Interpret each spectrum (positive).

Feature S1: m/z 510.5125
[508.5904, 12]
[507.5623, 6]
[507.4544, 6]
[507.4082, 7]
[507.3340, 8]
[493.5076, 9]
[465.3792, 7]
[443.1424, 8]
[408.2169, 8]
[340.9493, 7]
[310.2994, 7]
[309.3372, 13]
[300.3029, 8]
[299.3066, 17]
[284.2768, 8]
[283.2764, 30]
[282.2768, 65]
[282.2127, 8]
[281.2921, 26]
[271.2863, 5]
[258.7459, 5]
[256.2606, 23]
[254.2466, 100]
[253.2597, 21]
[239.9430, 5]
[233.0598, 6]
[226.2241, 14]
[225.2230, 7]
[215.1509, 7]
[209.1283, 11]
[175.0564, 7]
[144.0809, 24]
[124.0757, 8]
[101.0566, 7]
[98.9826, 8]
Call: Low-mass fragments fit 144.0809 C10H10N+, 124.0757 C7H10NO+. No confident formula. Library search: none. Retention time: 9.7 min.

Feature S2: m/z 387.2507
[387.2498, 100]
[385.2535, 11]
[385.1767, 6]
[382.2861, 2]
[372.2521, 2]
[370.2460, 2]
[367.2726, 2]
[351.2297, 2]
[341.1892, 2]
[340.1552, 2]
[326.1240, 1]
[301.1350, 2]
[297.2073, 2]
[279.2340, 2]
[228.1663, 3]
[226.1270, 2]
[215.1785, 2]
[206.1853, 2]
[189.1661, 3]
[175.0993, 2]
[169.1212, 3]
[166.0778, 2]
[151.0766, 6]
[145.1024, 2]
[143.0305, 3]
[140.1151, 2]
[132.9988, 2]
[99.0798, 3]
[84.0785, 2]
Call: Best ion formula, uncertain: C22H36NaO4+. Retention time: 5.9 min.

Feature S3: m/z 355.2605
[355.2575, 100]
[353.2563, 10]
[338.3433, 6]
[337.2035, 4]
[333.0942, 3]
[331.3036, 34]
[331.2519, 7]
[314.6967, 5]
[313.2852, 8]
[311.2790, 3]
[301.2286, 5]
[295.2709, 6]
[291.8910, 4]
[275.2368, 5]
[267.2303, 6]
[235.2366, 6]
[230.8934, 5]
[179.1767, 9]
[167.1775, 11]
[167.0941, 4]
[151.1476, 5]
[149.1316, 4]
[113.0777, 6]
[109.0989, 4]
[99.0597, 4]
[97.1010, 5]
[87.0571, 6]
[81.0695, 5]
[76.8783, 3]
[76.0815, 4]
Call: Ion formula C22H36NaO2+; adduct and structure open. This ion alone may not settle the call. Retention time: 7.7 min.

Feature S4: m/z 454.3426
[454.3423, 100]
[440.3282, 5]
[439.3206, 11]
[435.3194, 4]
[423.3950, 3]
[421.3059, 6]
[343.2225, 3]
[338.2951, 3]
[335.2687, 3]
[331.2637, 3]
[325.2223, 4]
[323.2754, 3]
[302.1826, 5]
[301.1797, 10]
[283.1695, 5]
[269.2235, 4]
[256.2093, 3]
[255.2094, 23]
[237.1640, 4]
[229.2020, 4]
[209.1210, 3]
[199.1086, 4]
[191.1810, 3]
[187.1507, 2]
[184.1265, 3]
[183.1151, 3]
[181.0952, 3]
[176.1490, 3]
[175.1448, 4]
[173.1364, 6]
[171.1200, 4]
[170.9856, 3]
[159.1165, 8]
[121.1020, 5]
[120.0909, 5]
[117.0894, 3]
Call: Low-mass fragments fit 159.1165 C12H15+. Candidate ion formulas, none certain: C28H44N3O2+ 0.22. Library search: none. Retention time: 7.8 min.

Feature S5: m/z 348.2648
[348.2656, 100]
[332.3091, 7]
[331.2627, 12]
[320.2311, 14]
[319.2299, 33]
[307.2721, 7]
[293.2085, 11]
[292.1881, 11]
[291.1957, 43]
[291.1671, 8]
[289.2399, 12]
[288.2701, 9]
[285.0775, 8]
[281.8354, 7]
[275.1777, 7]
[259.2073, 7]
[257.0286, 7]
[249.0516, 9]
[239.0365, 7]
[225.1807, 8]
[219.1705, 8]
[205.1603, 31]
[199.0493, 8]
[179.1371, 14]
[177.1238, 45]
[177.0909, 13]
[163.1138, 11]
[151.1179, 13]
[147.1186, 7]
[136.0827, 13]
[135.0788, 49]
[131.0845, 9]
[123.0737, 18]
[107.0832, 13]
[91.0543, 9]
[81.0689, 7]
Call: Low-mass fragments fit 131.0845 C10H11+, 91.0543 C7H7+, 81.0689 C6H9+. No confident formula. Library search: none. Retention time: 7.7 min.

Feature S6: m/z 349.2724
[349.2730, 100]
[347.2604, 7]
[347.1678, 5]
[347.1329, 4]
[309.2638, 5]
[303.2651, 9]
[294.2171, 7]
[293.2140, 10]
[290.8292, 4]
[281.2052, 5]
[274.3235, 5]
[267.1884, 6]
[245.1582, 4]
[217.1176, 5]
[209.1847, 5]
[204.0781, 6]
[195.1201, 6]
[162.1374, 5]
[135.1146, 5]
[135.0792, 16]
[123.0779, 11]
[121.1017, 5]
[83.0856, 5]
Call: Losses from the precursor: CH2O2 to 303.2651. Low-mass fragments fit 121.1017 C9H13+, 83.0856 C6H11+. No confident formula. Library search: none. Retention time: 8.4 min.

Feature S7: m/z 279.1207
[279.1232, 18] [precursor]
[262.1118, 4]
[261.2242, 3]
[261.1122, 42] [C15H17O4+ (loss of H2O)]
[250.0622, 3]
[247.1483, 3]
[243.1549, 4]
[203.1051, 3]
[202.0465, 4]
[201.1059, 4]
[199.1277, 3]
[198.1211, 3]
[195.1188, 3]
[194.9433, 3]
[191.0880, 3]
[187.1892, 5]
[187.1087, 4]
[186.1846, 9]
[177.0415, 3]
[170.9089, 4]
[163.0661, 4]
[154.1604, 5]
[150.0627, 9]
[149.0585, 100] [C9H9O2+]
[145.9500, 3]
[142.0786, 5]
[141.0902, 3]
[139.0748, 3]
[132.0520, 4]
[131.0490, 8] [C9H7O+]
[118.0441, 5]
[117.0675, 4]
[114.0616, 3]
[113.0581, 11]
[105.0740, 4]
[99.0396, 3]
Call: Best ion formula, uncertain: C15H19O5+. This scan alone may not settle the call. Confidence 0.77. Retention time: 3.6 min.

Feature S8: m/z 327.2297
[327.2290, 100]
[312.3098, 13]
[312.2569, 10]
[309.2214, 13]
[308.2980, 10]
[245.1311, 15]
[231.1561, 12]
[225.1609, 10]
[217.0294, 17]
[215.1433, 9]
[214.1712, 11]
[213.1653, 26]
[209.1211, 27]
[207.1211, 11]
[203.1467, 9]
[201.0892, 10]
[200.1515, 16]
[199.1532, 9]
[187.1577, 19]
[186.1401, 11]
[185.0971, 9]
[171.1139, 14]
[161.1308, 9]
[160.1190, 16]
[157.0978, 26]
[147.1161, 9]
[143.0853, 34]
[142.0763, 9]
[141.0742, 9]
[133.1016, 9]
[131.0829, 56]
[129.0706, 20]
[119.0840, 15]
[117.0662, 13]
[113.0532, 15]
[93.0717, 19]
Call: Best ion formula, uncertain: C20H32NaO2+. Retention time: 6.0 min.

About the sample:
Source: Homo sapiens
Mass spectrometer: maXis impact HD
Preparation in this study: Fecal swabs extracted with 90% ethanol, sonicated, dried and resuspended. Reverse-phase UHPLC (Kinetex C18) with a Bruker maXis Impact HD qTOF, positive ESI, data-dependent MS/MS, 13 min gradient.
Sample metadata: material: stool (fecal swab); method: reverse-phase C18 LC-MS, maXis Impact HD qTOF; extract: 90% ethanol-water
Title: American Gut Phase 1 - Metabolomics
Accession: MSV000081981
